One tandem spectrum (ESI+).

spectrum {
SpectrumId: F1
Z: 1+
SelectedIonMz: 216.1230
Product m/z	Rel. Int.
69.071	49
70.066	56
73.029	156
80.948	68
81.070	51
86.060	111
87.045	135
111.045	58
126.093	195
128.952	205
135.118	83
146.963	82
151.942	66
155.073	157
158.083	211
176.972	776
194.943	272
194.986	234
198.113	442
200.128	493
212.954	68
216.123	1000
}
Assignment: Best ion formula, uncertain: C10H18NO4+. RT 208 s.

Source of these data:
Organism or sample type: Homo sapiens
Acquired on: Q Exactive
Preparation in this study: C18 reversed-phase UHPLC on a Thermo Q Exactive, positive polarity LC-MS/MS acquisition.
Material: blood plasma
Method: C18 RP-UHPLC, positive mode, Q Exactive
Title: ONR HumanStudy
Tags: Sleep
MassIVE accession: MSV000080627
